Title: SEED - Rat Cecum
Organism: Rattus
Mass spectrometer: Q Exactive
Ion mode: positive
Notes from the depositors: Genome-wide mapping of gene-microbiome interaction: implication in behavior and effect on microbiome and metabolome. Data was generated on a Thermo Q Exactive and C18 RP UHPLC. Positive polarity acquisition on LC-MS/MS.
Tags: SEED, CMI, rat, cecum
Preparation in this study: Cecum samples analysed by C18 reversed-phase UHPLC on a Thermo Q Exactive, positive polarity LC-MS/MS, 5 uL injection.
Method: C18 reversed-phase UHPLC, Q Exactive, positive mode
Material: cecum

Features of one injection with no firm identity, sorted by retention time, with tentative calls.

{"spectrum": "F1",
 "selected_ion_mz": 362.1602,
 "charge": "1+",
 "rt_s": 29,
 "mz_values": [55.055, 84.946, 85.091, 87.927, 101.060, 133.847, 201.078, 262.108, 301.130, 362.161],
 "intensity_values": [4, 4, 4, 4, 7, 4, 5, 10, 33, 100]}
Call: Tentative formulas, best first: C19H24NO6+ (66% of fragment height). Under C19H24NO6+: assigned ions: 262.108 C14H16NO4+, 101.060 C5H9O2+, 55.055 C4H7+.

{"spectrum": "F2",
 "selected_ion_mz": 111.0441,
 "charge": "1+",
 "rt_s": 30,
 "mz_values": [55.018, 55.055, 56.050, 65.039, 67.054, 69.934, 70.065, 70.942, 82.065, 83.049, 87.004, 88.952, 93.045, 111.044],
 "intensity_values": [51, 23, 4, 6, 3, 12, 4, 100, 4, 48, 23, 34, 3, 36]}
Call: Likely formula C6H6O2 ([M+H]+, ion C6H7O2+).

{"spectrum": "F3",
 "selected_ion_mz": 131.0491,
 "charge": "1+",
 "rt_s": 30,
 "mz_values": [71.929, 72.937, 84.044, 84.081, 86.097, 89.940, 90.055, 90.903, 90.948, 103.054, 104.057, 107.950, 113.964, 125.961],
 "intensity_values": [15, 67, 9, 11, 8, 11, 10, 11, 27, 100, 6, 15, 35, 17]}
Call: Mass differences fit CO to 103.054. By mass alone: 103.054 C8H7+, 84.081 C5H10N+.
